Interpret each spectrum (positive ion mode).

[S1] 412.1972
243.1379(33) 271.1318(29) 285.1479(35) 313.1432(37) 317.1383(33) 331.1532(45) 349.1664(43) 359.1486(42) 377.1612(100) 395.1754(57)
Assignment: Ion C20H30NO8+, likely [M+NH4]+ of C20H26O8; structure open. This scan alone may not settle the call. Confidence 0.75. Retention time: 5.8 min.
Peak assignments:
- 377.1612: C20H25O7+
- 359.1486: C20H23O6+
- 349.1664: C19H25O6+
- 331.1532: C19H23O5+
- 317.1383: C18H21O5+
- 313.1432: C19H21O4+
- 285.1479: C18H21O3+
- 271.1318: C17H19O3+
- 243.1379: C16H19O2+

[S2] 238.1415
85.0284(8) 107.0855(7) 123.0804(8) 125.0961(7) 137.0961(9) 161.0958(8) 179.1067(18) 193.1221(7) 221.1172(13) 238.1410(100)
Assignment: Ion C11H21NNaO3+, likely [M+Na]+ of C11H21NO3; structure open. This scan alone may not settle the call. Confidence 0.73. Retention time: 5.9 min.
Peak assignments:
- 238.1410: C11H21NNaO3+ precursor
- 179.1067: C11H15O2+
- 161.0958: C11H13O+
- 137.0961: C9H13O+
- 125.0961: C8H13O+
- 123.0804: C8H11O+
- 107.0855: C8H11+
- 85.0284: C4H5O2+

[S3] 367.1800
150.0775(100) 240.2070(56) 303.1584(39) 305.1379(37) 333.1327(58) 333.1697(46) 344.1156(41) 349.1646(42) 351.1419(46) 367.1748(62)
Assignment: Likely metal adduct ion. Confidence 0.53. Retention time: 5.9 min.

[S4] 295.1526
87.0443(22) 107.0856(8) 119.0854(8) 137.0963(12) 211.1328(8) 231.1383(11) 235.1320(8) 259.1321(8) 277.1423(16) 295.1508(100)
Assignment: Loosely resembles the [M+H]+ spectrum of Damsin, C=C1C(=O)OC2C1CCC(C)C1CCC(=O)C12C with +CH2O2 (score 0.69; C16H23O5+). Tentative formulas, best first: C16H23O5+ (score 0.89, explains 100%). The first would be C16H22O5 as [M+H]+. Under C16H23O5+: peaks explained: 277.1423 C16H21O4+, 259.1321 C16H19O3+, 235.1320 C14H19O3+, 231.1383 C15H19O2+, 211.1328 C12H19O3+, 137.0963 C9H13O+, 119.0854 C9H11+, 107.0856 C8H11+, 87.0443 C4H7O2+. Neutral losses: H2O to 277.1423, 2 H2O to 259.1321, C2H4O2 to 235.1320, CH2O2 + H2O to 231.1383. Retention time: 5.9 min.

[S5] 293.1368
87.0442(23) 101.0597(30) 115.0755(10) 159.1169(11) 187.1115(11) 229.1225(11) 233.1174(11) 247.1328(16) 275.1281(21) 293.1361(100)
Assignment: Ion formula probably C16H21O5+. Confidence 0.83. Retention time: 5.9 min.
Peak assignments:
- 293.1361: C16H21O5+ precursor
- 275.1281: C16H19O4+
- 247.1328: C15H19O3+
- 233.1174: C14H17O3+
- 229.1225: C15H17O2+
- 187.1115: C13H15O+
- 159.1169: C12H15+
- 115.0755: C6H11O2+
- 101.0597: C5H9O2+
- 87.0442: C4H7O2+

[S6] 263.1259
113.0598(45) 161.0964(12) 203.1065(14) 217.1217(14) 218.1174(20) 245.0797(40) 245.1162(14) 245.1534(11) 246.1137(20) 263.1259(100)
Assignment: Ion formula probably C15H19O4+. This scan alone may not settle the call. Confidence 0.62. Retention time: 5.9 min.
Peak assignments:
- 263.1259: C15H19O4+ precursor
- 245.1162: C15H17O3+
- 217.1217: C14H17O2+
- 203.1065: C13H15O2+
- 161.0964: C11H13O+
- 113.0598: C6H9O2+

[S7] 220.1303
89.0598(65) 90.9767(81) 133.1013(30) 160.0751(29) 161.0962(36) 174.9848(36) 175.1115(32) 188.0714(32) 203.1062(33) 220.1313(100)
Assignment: The ion is C11H19NNaO2+. This ion alone may not settle the call. Retention time: 5.9 min.

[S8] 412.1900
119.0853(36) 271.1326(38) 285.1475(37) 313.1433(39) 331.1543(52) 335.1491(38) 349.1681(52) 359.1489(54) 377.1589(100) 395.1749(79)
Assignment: Fragments with one fitting formula: 119.0853 C9H11+. Retention time: 5.9 min.

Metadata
Source given for the study: environmental samples
Acquired on: Q Exactive
Preparation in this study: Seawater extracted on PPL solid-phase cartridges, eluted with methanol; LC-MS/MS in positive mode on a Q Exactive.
Extract: PPL solid-phase extraction
Material: seawater dissolved organic matter
Method: positive mode
Study: Marine DOM Hawaii K-Bay Survey
Accession: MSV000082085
